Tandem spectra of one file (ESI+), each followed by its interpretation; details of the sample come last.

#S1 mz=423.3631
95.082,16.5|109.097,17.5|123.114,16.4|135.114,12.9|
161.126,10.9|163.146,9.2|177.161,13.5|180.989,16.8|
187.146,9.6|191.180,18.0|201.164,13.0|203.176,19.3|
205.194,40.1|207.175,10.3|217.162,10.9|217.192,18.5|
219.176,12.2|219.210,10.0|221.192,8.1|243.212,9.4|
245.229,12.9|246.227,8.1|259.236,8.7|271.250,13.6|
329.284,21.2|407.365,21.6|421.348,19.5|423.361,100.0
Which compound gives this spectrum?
Tentative composition C30H47O+. A better scan would help confirm this. RT = 5.9 min

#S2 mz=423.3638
107.082,7.0|109.096,12.2|111.115,5.5 "C8H15+"|121.098,8.9|
133.101,5.8 "C10H13+"|147.115,9.8 "C11H15+"|149.132,13.7 "C11H17+"|161.133,6.7 "C12H17+"|
180.990,5.2|187.145,5.1 "C14H19+"|191.143,5.9 "C13H19O+"|193.159,6.2 "C13H21O+"|
201.166,6.1|203.177,12.5 "C15H23+"|205.194,16.7 "C15H25+"|217.197,12.3|
219.173,20.1 "C15H23O+"|231.171,6.8|231.214,9.2|245.192,7.9|
245.226,4.8 "C18H29+"|271.247,5.1|285.218,6.2 "C20H29O+"|327.268,85.3 "C23H35O+"|
328.270,8.1|339.270,22.1 "C24H35O+"|421.352,7.8|423.363,100.0 "precursor"
What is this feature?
Likely formula C30H46O ([M+H]+, ion C30H47O+). Estimated probability 0.81. RT = 6.0 min

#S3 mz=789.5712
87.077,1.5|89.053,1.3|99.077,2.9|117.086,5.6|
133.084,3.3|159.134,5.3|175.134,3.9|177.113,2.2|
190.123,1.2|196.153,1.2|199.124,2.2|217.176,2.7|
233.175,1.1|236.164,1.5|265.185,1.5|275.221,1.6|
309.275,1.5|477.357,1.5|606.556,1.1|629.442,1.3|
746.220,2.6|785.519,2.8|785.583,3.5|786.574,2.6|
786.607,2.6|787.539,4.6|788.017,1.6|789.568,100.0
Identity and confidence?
Tentative composition C48H78NaO7+. Another ion of the same compound would help confirm this. RT = 5.9 min

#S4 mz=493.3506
127.109,1.5|128.114,0.6|167.104,0.6|327.252,16.5|
328.256,2.9|329.261,0.8|349.235,11.1 "C19H34NaO4+"|350.237,1.6|
493.351,100.0 "precursor"
Annotation?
Tentative composition C27H50NaO6+. RT = 6.3 min

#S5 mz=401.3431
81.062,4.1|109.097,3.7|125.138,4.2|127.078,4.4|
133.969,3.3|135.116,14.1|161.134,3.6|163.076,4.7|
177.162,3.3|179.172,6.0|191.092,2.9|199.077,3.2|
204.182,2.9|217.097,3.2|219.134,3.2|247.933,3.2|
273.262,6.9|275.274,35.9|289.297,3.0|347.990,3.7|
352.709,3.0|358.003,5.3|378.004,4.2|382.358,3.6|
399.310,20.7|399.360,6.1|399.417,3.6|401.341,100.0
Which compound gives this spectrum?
Tentative composition C27H45O2+. A better scan would help confirm this. RT = 6.0 min

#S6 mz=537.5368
98.106,2.8|104.097,2.2|113.126,2.4|159.135,2.6|
197.155,2.1|227.171,2.5|254.243,2.1|281.296,24.2 "C18H37N2+"|
282.279,95.2 "C18H36NO+"|283.285,24.9|284.288,4.0|290.162,2.3|
299.305,61.1 "C18H39N2O+"|300.310,14.4|300.342,3.0|310.307,4.7 "C20H40NO+"|
336.803,3.1|399.296,2.6|427.288,2.6|441.313,2.8|
461.278,3.4|481.262,2.3|519.296,2.4|519.576,2.1|
534.389,4.3|535.308,2.8|535.398,12.3|537.534,100.0 "precursor"
What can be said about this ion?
[M+H]+ of C34H68N2O2; a weak lead is N-[2-(hexadecanoylamino)ethyl]hexadecanamide, CCCCCCCCCCCCCCCC(=O)NCCNC(=O)CCCCCCCCCCCCCCC or something close to it. Likely class: Fatty Acyls. Estimated probability 0.64. RT = 6.0 min.
Possible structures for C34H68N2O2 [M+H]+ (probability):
N-[2-(hexadecanoylamino)ethyl]hexadecanamide, CCCCCCCCCCCCCCCC(=O)NCCNC(=O)CCCCCCCCCCCCCCC: 0.64
other: 0.36

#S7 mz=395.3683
81.065,5.4|85.096,3.0|105.067,2.0|107.081,2.2|
123.113,2.7|125.131,2.3 "C9H17+"|131.084,3.1 "C10H11+"|133.099,8.6|
135.114,2.1|145.099,9.4 "C11H13+"|147.114,8.5|149.130,2.0|
157.100,4.5 "C12H13+"|159.115,12.1 "C12H15+"|161.131,3.1 "C12H17+"|173.131,5.8 "C13H17+"|
175.148,2.6 "C13H19+"|185.131,2.2 "C14H17+"|199.147,3.7 "C15H19+"|201.159,2.5|
213.165,3.2 "C16H21+"|227.178,2.7 "C17H23+"|241.194,5.7 "C18H25+"|255.213,5.0|
275.271,3.0 "C20H35+"|287.277,2.0|289.288,2.4 "C21H37+"|395.368,100.0 "precursor"
Which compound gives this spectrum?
Tentative composition C29H47+. Likely class: Steroids and steroid derivatives. Estimated probability 0.88. RT = 6.0 min.
Possible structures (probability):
Ikshusterol, CCC(CCC(C)C1CCC2C3C(O)C=C4CC(O)CCC4(C)C3CCC12C)C(C)C as [M+H-2H2O]+: 0.19
Stigmast-4-ene-3,6-diol, CCC(CCC(C)C1CCC2C3CC(O)C4=CC(O)CCC4(C)C3CCC12C)C(C)C as [M+H-2H2O]+: 0.04
CCC(CCC(C)C1CCC2C3C=CC4=CC=CCC4(C)C3CCC12C)C(C)C as [M+H]+: 0.04
other: 0.73

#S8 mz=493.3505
127.109,1.6|327.254,10.6 "C19H35O4+"|328.257,3.7|329.254,0.6|
349.235,8.5 "C19H34NaO4+"|350.242,0.8|493.351,100.0 "precursor"
Best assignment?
Tentative composition C27H50NaO6+. RT = 6.3 min

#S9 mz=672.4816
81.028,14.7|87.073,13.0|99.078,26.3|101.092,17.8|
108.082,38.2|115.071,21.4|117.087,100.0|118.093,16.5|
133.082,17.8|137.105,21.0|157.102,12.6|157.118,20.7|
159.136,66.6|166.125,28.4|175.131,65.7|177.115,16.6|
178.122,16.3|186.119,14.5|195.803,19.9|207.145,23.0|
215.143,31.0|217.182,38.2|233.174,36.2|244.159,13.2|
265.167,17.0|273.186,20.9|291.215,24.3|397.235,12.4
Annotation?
Not annotated. RT = 6.2 min

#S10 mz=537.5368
97.099,3.4|117.088,3.0|171.144,3.6|175.130,4.2|
254.251,2.2|255.254,2.3|281.294,33.6 "C18H37N2+"|282.279,100.0 "C18H36NO+"|
283.287,16.0|299.305,65.6 "C18H39N2O+"|300.311,10.3|310.308,2.1|
397.795,2.5|441.314,3.4|471.783,2.2|517.494,2.5|
534.382,8.2|535.328,2.7|535.388,9.9|535.448,2.7|
535.482,2.7|535.888,2.2|537.536,84.1 "precursor"
Best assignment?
[M+H]+ of C34H68N2O2; a weak lead is N-[2-(hexadecanoylamino)ethyl]hexadecanamide, CCCCCCCCCCCCCCCC(=O)NCCNC(=O)CCCCCCCCCCCCCCC or something close to it. Likely class: Fatty Acyls. Estimated probability 0.64. RT = 6.0 min.
Possible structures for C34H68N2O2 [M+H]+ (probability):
N-[2-(hexadecanoylamino)ethyl]hexadecanamide, CCCCCCCCCCCCCCCC(=O)NCCNC(=O)CCCCCCCCCCCCCCC: 0.64
other: 0.36

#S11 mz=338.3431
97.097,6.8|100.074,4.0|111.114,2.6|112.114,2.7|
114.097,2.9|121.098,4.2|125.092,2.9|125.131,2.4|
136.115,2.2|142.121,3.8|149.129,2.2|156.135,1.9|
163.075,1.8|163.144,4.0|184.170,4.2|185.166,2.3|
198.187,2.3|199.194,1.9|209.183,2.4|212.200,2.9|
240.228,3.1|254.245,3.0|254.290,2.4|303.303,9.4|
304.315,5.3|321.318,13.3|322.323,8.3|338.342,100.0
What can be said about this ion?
Tentative composition C22H44NO+. RT = 5.9 min

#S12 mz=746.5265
81.027,38.9|89.057,23.5|99.077,23.9|101.093,75.4|
115.070,30.3|117.088,57.1|133.084,22.4|157.102,23.8 "C12H13+"|
159.136,100.0 "C9H19O2+"|175.132,93.2 "C9H19O3+"|177.112,37.8 "C8H17O4+"|186.124,84.1|
207.146,29.9|215.145,99.6|217.177,41.4 "C12H25O3+"|233.175,52.6 "C12H25O4+"|
244.166,70.7|273.185,51.6 "C18H25O2+"|291.218,22.7|302.207,45.1|
331.225,26.3 "C21H31O3+"|360.758,23.8|389.253,27.8 "C20H37O7+"|447.294,22.7|
505.336,24.6|563.380,38.5|743.507,29.5|744.840,36.5
Identity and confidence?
Tentative composition C36H76NO14+. The call may need more than this one scan. Estimated probability 0.55. RT = 6.0 min

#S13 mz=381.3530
81.065,4.8|83.082,2.8|97.098,1.8|107.081,2.2|
109.098,1.7|111.113,1.9|119.081,3.2|121.097,2.3|
131.084,2.1 "C10H11+"|133.098,9.4|137.130,2.3|145.100,10.0 "C11H13+"|
147.115,7.9 "C11H15+"|159.116,11.8 "C12H15+"|161.133,2.6 "C12H17+"|165.163,1.9 "C12H21+"|
173.129,4.4|175.147,1.8 "C13H19+"|185.132,3.0 "C14H17+"|199.145,3.0|
213.164,2.4 "C16H21+"|215.180,2.5 "C16H23+"|227.178,2.6 "C17H23+"|241.191,2.0 "C18H25+"|
255.211,2.4 "C19H27+"|261.256,2.2 "C19H33+"|273.260,2.7|381.353,100.0 "precursor"
What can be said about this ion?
Tentative composition C28H45+. Estimated probability 0.67. RT = 5.8 min

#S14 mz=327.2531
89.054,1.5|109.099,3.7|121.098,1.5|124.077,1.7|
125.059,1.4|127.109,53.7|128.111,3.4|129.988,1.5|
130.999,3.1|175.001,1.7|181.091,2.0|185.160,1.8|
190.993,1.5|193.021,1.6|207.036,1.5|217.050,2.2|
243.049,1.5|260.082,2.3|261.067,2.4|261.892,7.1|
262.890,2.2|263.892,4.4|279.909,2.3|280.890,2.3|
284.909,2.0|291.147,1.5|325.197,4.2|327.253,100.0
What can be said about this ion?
Tentative composition C19H35O4+. A better scan would help confirm this. RT = 6.3 min

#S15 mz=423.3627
95.082,4.4|107.080,4.2|109.098,9.2|121.098,10.3|
123.112,5.8|133.099,4.9|137.130,7.8|163.146,4.5 "C12H19+"|
175.145,6.3|189.161,6.8 "C14H21+"|191.179,8.6 "C14H23+"|193.156,4.8 "C13H21O+"|
203.142,4.8 "C14H19O+"|203.180,9.5 "C15H23+"|205.194,10.9 "C15H25+"|217.194,12.3 "C16H25+"|
219.174,22.8 "C15H23O+"|220.179,5.0|231.209,9.5 "C17H27+"|233.191,5.0 "C16H25O+"|
245.190,5.2 "C17H25O+"|245.226,8.5 "C18H29+"|259.208,5.3|327.268,45.0 "C23H35O+"|
328.271,8.7|339.269,17.4 "C24H35O+"|421.345,4.4|423.363,100.0 "precursor"
Best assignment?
Likely formula C30H46O ([M+H]+, ion C30H47O+). Estimated probability 0.83. RT = 6.0 min

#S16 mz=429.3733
121.100,0.8 "C9H13+"|135.114,0.7|137.130,0.6|147.115,0.8 "C11H15+"|
149.094,0.5 "C10H13O+"|159.116,0.8 "C12H15+"|163.110,0.5 "C11H15O+"|173.130,0.5|
175.110,1.6 "C12H15O+"|177.130,0.7|189.131,0.7|217.157,0.7 "C15H21O+"|
229.163,0.6|253.191,0.9|271.206,1.1 "C19H27O+"|303.270,0.5|
311.296,0.5 "C20H39O2+"|383.363,0.7 "C28H47+"|393.353,3.1 "C29H45+"|394.354,1.0|
411.363,11.4 "C29H47O+"|412.365,3.1|413.371,0.5|427.360,2.4|
429.374,100.0 "precursor"
Which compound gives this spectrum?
Likely formula C29H48O2 ([M+H]+, ion C29H49O2+). Estimated probability 0.78. RT = 6.1 min.
Possible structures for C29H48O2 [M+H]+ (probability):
CCC(CCC(C)C1CCC2C3C(=O)C=C4CC(O)CCC4(C)C3CCC12C)C(C)C: 0.12
CCC(CCC(C)C1CCC2C3C(C=O)=C4CC(O)CCC4(C)C3CCC12C)C(C)C: 0.08
Stigmastane-3,6-dione, CCC(CCC(C)C1CCC2C3CC(=O)C4CC(=O)CCC4(C)C3CCC12C)C(C)C: 0.04
other: 0.76

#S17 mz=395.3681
81.065,4.3|85.097,2.3|95.081,1.8|107.082,1.7|
111.113,2.4|119.083,1.5|123.115,1.4 "C9H15+"|131.082,2.0|
133.099,7.1 "C10H13+"|145.099,10.6|146.104,1.6|147.114,5.6 "C11H15+"|
157.100,2.3 "C12H13+"|159.115,9.3 "C12H15+"|161.132,2.4 "C12H17+"|173.132,3.8 "C13H17+"|
187.146,2.0 "C14H19+"|199.148,2.0 "C15H19+"|201.163,1.7 "C15H21+"|213.163,3.3 "C16H21+"|
227.179,1.7 "C17H23+"|241.196,2.7 "C18H25+"|247.242,1.8 "C18H31+"|255.211,4.4 "C19H27+"|
275.273,2.9 "C20H35+"|289.290,1.7 "C21H37+"|301.289,1.7 "C22H37+"|395.368,100.0 "precursor"
Annotation?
Tentative composition C29H47+. Likely class: Steroids and steroid derivatives. Estimated probability 0.88. RT = 6.0 min.
Possible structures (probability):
Ikshusterol, CCC(CCC(C)C1CCC2C3C(O)C=C4CC(O)CCC4(C)C3CCC12C)C(C)C as [M+H-2H2O]+: 0.19
Stigmast-4-ene-3,6-diol, CCC(CCC(C)C1CCC2C3CC(O)C4=CC(O)CCC4(C)C3CCC12C)C(C)C as [M+H-2H2O]+: 0.04
CCC(CCC(C)C1CCC2C3C=CC4=CC=CCC4(C)C3CCC12C)C(C)C as [M+H]+: 0.04
other: 0.73

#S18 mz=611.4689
87.075,2.2|89.055,2.0|101.091,4.4|103.075,2.2|
117.085,6.8|124.078,2.3|133.084,6.0|159.137,10.0 "C9H19O2+"|
161.108,2.6|166.091,2.5|175.132,8.3 "C9H19O3+"|177.112,2.5|
189.110,2.0|189.154,2.1|207.152,2.0|217.180,7.1 "C12H25O3+"|
233.172,5.7 "C12H25O4+"|243.152,2.7|265.187,2.3|405.350,3.4|
423.362,100.0 "C30H47O+"|424.365,31.1|425.370,7.6|609.458,3.7
What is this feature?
Likely formula C39H62O5 ([M+H]+, ion C39H63O5+). Likely class: Prenol lipids. A better scan would help confirm this. Estimated probability 0.81. RT = 6.2 min

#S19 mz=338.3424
81.065,3.5|83.080,5.2|95.081,3.5|97.097,5.6|
100.072,2.9|109.103,3.6|111.077,2.5|111.113,5.3|
114.090,5.0 "C6H12NO+"|121.097,3.3|123.115,2.5 "C9H15+"|125.094,2.7|
125.130,2.5|128.103,3.2|135.115,2.7 "C10H15+"|142.121,2.6 "C8H16NO+"|
149.130,7.6 "C11H17+"|163.144,2.4|170.156,2.1|184.169,2.2 "C11H22NO+"|
198.182,3.2|212.195,2.4|254.250,2.2|282.280,3.4 "C18H36NO+"|
303.306,12.2 "C22H39+"|321.316,23.8 "C22H41O+"|322.318,4.8|338.342,100.0 "precursor"
Identity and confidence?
Likely the lipid FA 22:1 amide (C22H43NO, [M+H]+). Estimated probability 0.77. RT = 5.9 min

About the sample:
Source: Homo sapiens
MS platform: maXis
Sample: material: skin; clinical group: healthy
Dataset: DrugMetabolism
